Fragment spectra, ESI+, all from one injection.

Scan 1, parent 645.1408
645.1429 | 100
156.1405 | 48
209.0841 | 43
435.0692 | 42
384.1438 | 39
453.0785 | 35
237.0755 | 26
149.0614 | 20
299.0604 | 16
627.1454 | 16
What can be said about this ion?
Best ion formula, uncertain: C28H30NaO16+. This scan alone may not settle the call. Estimated probability 0.84. tR 179 s.
Assigned peaks: 645.1429: precursor | 453.0785: C21H18NaO10+ | 435.0692: C21H16NaO9+ | 384.1438: C18H24O9+• | 237.0755: C12H13O5+

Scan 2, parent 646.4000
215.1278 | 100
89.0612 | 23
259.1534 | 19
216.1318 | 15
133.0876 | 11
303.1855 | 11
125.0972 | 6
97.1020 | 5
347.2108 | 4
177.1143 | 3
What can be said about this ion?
Low-mass fragments fit 125.0972 C8H13O+, 97.1020 C7H13+. tR 211 s.

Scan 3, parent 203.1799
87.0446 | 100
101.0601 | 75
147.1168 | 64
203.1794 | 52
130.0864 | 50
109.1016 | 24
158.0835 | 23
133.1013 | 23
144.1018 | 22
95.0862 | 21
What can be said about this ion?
Composition C15H23+; not identified further. Much of the strong signal is not assigned to this ion. tR 216 s.

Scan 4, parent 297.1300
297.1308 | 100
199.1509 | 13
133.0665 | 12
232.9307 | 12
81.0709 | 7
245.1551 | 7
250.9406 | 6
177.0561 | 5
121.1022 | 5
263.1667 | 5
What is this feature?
Best ion formula, uncertain: C13H22NaO6+. This spectrum alone may not be enough to confirm it. tR 237 s.

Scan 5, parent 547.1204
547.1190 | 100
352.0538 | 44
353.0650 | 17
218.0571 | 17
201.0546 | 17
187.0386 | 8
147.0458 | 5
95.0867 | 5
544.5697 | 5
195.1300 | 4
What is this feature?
C27H24NaO11+; most likely C27H24O11 as [M+Na]+. No structure assigned. This scan alone may not settle the call. Estimated probability 0.90. tR 238 s.
Assigned peaks: 547.1190: precursor | 218.0571: C12H10O4+• | 201.0546: C12H9O3+ | 187.0386: C11H7O3+ | 95.0867: C7H11+

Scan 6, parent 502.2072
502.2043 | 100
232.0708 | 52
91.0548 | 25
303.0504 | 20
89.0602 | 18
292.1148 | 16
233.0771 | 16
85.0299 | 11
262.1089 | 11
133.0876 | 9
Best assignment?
Best ion formula, uncertain: C24H33NNaO9+. This scan alone may not settle the call. Estimated probability 0.70. tR 143 s.
Structure candidates for C24H33NO9 [M+Na]+, most likely first: COc1cc(C(NCCO)C(CO)Oc2c(OC)cc(C=CCO)cc2OC)cc(OC)c1O (in silico) 0.12 | not listed 0.88
Assigned peaks: 502.2043: precursor | 303.0504: C15H11O7+ | 292.1148: C13H19NNaO5+ | 262.1089: C14H16NO4+ | 232.0708: C11H13NaO4+• | 91.0548: C7H7+ | 89.0602: C4H9O2+

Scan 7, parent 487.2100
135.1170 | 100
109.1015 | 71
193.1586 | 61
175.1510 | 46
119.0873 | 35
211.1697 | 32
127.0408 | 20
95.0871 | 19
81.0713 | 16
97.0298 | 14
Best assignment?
Low-mass fragments fit 135.1170 C10H15+, 109.1015 C8H13+. tR 195 s.

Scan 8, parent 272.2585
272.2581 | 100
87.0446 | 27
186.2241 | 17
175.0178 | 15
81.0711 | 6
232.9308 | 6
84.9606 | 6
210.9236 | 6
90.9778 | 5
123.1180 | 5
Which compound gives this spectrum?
Composition C16H34NO2+; not identified further. tR 240 s.

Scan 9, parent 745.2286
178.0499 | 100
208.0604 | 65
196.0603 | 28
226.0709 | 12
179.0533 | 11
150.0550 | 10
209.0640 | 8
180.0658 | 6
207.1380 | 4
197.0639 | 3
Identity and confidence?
Tentative formulas, best first: C23H45N4O21S+ (100% of fragment height). If C23H45N4O21S+: fragment formulas: 226.0709 C10H12NO5+, 208.0604 C10H10NO4+, 196.0603 C9H10NO4+, 180.0658 C9H10NO3+, 178.0499 C9H8NO3+, 150.0550 C8H8NO2+. tR 119 s.

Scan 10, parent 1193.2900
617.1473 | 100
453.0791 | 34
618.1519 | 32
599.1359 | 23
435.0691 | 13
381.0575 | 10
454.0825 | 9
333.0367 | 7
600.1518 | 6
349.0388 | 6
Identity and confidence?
Best ion formula, uncertain: C54H58NaO29+. This ion alone may not settle the call. Much of the strong signal is not assigned to this ion. tR 170 s.

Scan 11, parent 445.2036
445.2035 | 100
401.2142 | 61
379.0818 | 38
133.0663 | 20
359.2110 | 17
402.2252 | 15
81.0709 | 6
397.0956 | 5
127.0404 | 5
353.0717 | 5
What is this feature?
Neutral losses: CO2 to 401.2142. Low-mass fragments fit 81.0709 C6H9+. tR 212 s.

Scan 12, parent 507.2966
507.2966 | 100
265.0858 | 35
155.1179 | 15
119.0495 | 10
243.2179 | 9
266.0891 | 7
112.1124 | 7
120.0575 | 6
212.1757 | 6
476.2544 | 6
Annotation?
Neutral losses: CH5N to 476.2544. Low-mass fragments fit 112.1124 C7H14N+. Tentative formulas, best first: C29H39N4O4+ (78% of fragment height). tR 118 s.

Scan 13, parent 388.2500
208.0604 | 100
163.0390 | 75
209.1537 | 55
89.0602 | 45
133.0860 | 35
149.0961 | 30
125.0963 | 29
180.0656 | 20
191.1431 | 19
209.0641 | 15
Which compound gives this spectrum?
Low-mass fragments fit 89.0602 C4H9O2+. Possible markers: 89.0602 (polyethylene glycol unit). Tentative formulas, best first: C20H38NO4S+ (90% of fragment height). tR 118 s.

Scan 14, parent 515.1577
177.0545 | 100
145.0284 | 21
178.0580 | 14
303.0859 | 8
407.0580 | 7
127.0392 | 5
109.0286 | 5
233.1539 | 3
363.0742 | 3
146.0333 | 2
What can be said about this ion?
C26H27O11+; most likely C26H26O11 as [M+H]+. No structure assigned. Class: Cinnamic acids and derivatives. Estimated probability 0.71. tR 228 s.
Structure candidates for C26H28O12 [M+H-H2O]+, most likely first: COc1cc(C=CC(=O)OC2C(O)C(O)C(O)C(OC(=O)C=Cc3ccc(O)c(OC)c3)C2O)ccc1O 0.09 | COc1cc(C=CC(=O)OC2C(O)C(O)C(OC(=O)C=Cc3ccc(O)c(OC)c3)C(O)C2O)ccc1O 0.06 | not listed 0.85
Assigned peaks: 303.0859: C16H15O6+ | 177.0545: C10H9O3+ | 145.0284: C9H5O2+ | 127.0392: C6H7O3+ | 109.0286: C6H5O2+

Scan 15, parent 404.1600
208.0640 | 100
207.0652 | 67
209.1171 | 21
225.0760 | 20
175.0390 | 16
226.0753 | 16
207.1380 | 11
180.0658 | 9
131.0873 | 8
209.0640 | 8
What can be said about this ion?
Unassigned. tR 111 s.

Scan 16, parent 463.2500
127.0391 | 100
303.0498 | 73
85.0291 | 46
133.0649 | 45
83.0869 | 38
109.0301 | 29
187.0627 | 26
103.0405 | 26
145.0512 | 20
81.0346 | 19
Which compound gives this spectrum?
Low-mass fragments fit 85.0291 C4H5O2+. tR 213 s.

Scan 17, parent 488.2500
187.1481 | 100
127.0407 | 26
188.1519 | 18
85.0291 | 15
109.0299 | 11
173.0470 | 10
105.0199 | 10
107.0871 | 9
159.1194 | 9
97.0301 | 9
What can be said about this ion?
C23H38NO10+; most likely C23H34O10 as [M+NH4]+. No structure assigned. Estimated probability 0.72. tR 206 s.
Assigned peaks: 187.1481: C14H19+ | 173.0470: C10H7NO2+• | 85.0291: C4H5O2+

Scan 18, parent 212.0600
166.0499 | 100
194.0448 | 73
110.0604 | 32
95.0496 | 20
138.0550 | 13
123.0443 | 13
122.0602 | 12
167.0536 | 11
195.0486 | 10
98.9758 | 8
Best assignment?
Low-mass fragments fit 110.0604 C6H8NO+, 95.0496 C6H7O+. tR 122 s.

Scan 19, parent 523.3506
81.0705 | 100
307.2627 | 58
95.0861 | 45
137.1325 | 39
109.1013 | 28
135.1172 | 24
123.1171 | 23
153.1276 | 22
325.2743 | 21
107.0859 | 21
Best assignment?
Low-mass fragments fit 137.1325 C10H17+, 135.1172 C10H15+, 123.1171 C9H15+, 109.1013 C8H13+, 107.0859 C8H11+, 95.0861 C7H11+, 81.0705 C6H9+. tR 192 s.

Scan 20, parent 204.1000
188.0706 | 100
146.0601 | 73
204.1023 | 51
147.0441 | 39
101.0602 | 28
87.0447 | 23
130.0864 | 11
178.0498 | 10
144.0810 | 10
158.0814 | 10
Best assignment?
C12H14NO2+; most likely C12H13NO2 as [M+H]+. No structure assigned. Estimated probability 0.76. tR 75 s.
Assigned peaks: 204.1023: precursor | 188.0706: C11H10NO2+ (CH4 lost) | 147.0441: C9H7O2+ (C3H7N lost) | 146.0601: C9H8NO+ (C3H6O lost) | 144.0810: C10H10N+ (C2H4O2 lost) | 101.0602: C5H9O2+ | 87.0447: C4H7O2+

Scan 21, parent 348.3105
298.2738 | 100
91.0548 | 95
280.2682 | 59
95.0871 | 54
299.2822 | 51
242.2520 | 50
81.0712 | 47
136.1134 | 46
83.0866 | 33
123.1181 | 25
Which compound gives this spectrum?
Best ion formula, uncertain: C19H42NO4+. tR 301 s.

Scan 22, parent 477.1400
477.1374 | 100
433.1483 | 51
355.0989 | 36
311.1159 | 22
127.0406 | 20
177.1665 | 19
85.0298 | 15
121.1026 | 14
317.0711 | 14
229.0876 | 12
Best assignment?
Not annotated. tR 202 s.

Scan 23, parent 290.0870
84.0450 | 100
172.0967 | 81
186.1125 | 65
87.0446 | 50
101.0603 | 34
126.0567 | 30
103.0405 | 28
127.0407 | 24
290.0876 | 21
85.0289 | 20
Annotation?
Best ion formula, uncertain: C11H16NO8+. Estimated probability 0.76. tR 217 s.
Assigned peaks: 290.0876: precursor | 172.0967: C8H14NO3+ | 101.0603: C5H9O2+ | 87.0446: C4H7O2+ | 85.0289: C4H5O2+ | 84.0450: C4H6NO+

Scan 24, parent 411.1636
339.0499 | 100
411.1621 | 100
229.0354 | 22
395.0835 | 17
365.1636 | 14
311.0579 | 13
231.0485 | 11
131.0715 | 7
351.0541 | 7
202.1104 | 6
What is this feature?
Best ion formula, uncertain: C18H28NaO9+. This ion alone may not settle the call. tR 203 s.

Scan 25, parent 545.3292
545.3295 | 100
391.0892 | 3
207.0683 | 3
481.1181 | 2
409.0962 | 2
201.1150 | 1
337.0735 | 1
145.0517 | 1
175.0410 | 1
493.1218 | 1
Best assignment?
No annotation. tR 188 s.

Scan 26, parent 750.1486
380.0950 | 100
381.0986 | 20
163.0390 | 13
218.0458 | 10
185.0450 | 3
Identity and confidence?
Tentative formulas, best first: C25H37NO23P+ (100% of fragment height); C30H33NNaO20+ (100% of fragment height). tR 100 s.

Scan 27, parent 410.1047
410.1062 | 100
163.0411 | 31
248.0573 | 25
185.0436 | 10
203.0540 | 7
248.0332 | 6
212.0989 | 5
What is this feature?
Best ion formula, uncertain: C16H21NNaO10+. Estimated probability 0.66. tR 71 s.
Assigned peaks: 410.1062: precursor | 203.0540: C6H12NaO6+

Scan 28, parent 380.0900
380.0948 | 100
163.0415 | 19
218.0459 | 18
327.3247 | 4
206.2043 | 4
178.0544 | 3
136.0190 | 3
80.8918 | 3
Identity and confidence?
Tentative formulas, best first: C17H19NO7P+ (68% of fragment height); C18H19ClNO6+ (68% of fragment height). If right, neutral C17H18NO7P, [M+H]+. tR 72 s.

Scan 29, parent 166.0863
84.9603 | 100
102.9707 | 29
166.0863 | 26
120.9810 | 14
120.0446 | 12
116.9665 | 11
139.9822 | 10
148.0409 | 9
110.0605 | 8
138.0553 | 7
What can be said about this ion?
Composition C9H12NO2+; not identified further. Much of the strong signal is not assigned to this ion. tR 88 s.

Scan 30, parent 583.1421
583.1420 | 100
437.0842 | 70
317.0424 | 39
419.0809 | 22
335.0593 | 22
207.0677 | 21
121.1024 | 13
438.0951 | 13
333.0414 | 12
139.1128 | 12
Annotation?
C27H28NaO13+; most likely C27H28O13 as [M+Na]+. No structure assigned. Class: Flavonoids. Estimated probability 0.93. tR 189 s.
Structure candidates for C27H28O13 [M+Na]+, most likely first: Apimaysin, CC1OC(c2c(O)cc3oc(-c4ccc(O)cc4)cc(=O)c3c2O)C(OC2OC(C)C(O)C(O)C2O)C(O)C1=O 0.28 | CC1OC(c2c(O)cc(O)c3c(=O)cc(-c4ccc(O)cc4)oc23)C(OC2OC(C)C(O)C(O)C2O)C(O)C1=O (in silico) 0.06 | not listed 0.66
Assigned peaks: 583.1420: precursor | 437.0842: C21H18NaO9+ | 335.0593: C10H16NaO11+ | 317.0424: C17H10NaO5+ | 139.1128: C9H15O+ | 121.1024: C9H13+

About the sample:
Organism: Zea mays
Instrument: Q-Exactive
Study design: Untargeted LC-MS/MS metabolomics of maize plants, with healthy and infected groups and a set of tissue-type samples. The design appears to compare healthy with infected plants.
Method: Q-Exactive LC-MS/MS
Health: infected
Study: 3D-Maize I
Keywords: Maize, Metabolomics, LC-MS/MS
MassIVE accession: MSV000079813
